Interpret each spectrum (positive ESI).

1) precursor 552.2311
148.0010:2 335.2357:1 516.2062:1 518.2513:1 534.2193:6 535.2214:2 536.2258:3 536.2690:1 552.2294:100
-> Precursor loses H2O to 534.2193, 2 H2O to 516.2062. Candidate ion formulas, none certain: C34H35NO4P+, score 0.78. Retention time: 4.1 min.

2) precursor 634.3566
86.0949:8[C5H12N+] 89.0574:4 103.0376:5[C4H7O3+] 133.0855:4 136.0733:100[C8H10NO+] 137.0762:9 175.1187:9 193.0953:6[C10H13N2O2+] 249.1575:45[C14H21N2O2+] 250.1607:5 258.1013:6[C17H12N3+] 277.1518:10[C15H21N2O3+] 334.1725:13[C17H24N3O4+] 335.1813:7 371.1913:5 463.2266:5 529.3364:6 554.2324:5 631.2841:5
-> Best ion formula, uncertain: C35H48N5O6+. Another ion of the same compound would help confirm this. Retention time: 4.2 min.

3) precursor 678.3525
126.0194:5[C2H8NO3S+] 130.0635:6[C9H8N+] 136.0739:17[C8H10NO+] 159.0893:58 160.0951:6 170.0580:5[C11H8NO+] 199.1462:5[C15H19+] 208.0631:6[C7H14NO4S+] 227.1438:9[C13H23OS+] 235.1417:23 263.1382:13[C19H19O+] 272.1741:30 273.1789:6 286.1476:8[C10H24NO8+] 300.1696:13[C22H22N+] 319.2433:11 337.2509:45 338.2523:13 399.2368:5 400.2224:5 432.1542:5 449.2190:20[C21H37O8S+] 462.2659:100[C22H40NO9+] 463.2679:28 464.2685:8 480.2771:14 481.2792:7 562.2979:5
-> [M+H]+ of C32H55NO12S; a weak lead is CC(CCC(=O)NCCS(=O)(=O)O)C1CCC2C3C(O)CC4CC(OC5OC(CO)C(O)C(O)C5O)CCC4(C)C3CC(O)C12C or something close to it. Retention time: 4.2 min.
Possible structures for C32H55NO12S [M+H]+ (probability): CC(CCC(=O)NCCS(=O)(=O)O)C1CCC2C3C(O)CC4CC(OC5OC(CO)C(O)C(O)C5O)CCC4(C)C3CC(O)C12C 18%; something else 82%

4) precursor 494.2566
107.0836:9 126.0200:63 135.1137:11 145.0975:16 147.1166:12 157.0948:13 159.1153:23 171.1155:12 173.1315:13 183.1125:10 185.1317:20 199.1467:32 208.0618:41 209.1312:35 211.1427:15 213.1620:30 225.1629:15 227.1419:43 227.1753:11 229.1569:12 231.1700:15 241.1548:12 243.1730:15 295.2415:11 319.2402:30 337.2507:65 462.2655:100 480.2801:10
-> Low-mass fragments fit 171.1155 C13H15+. Retention time: 4.4 min.

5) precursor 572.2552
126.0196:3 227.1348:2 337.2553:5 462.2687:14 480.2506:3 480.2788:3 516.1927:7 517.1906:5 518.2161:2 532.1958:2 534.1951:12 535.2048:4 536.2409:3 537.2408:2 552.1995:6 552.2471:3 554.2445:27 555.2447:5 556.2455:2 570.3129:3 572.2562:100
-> Precursor loses H2O to 554.2445, HF to 552.2471, C4H8 to 516.1927. Retention time: 4.4 min.

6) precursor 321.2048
95.0839:5[C7H11+] 137.0929:14 165.0884:100[C10H13O2+] 166.0913:12 304.2208:5
-> Tentatively 5'-Carboxy-alpha-chromanol, Cc1c(C)c2c(c(C)c1O)CCC(C)(CCCC(C)C(=O)O)O2 (C19H28O4, [M+H]+). Retention time: 4.7 min.
Possible structures for C19H28O4 [M+H]+ (probability): 5'-Carboxy-alpha-chromanol, Cc1c(C)c2c(c(C)c1O)CCC(C)(CCCC(C)C(=O)O)O2 62%; Cc1c(C)c2c(c(C)c1O)CCC(C)(CCC(=O)OC(C)C)O2 5%; something else 33%

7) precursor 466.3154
131.0824:11 133.0975:15 145.0971:12 147.1141:11[C11H15+] 157.0989:14[C12H13+] 158.0781:14[C7H12NO3+] 159.1145:24[C12H15+] 161.1289:16 171.1143:11[C13H15+] 173.1299:11[C13H17+] 199.1473:20[C15H19+] 209.1324:17[C16H17+] 210.1323:10[C8H20NO5+] 213.1613:24[C16H21+] 227.1402:27[C16H19O+] 227.1758:12[C17H23+] 295.2385:9 319.2393:37[C24H31+] 320.2439:11 337.2498:79[C24H33O+] 338.2523:19 355.2616:56[C24H35O2+] 411.2187:28 412.2843:80[C26H38NO3+ loss of 3 H2O] 413.2865:28 429.2325:56 447.2431:100 448.2473:26
-> The ion is C26H44NO6+. Retention time: 4.8 min.

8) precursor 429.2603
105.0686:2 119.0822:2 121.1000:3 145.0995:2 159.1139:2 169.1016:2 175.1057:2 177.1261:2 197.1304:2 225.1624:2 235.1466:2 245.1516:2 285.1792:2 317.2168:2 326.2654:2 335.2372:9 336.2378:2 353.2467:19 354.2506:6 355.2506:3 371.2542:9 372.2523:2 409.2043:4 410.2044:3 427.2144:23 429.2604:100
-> The ion is C24H38NaO5+. Retention time: 4.9 min.

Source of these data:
Organism or sample type: Mus musculus
MS platform: impact
Preparation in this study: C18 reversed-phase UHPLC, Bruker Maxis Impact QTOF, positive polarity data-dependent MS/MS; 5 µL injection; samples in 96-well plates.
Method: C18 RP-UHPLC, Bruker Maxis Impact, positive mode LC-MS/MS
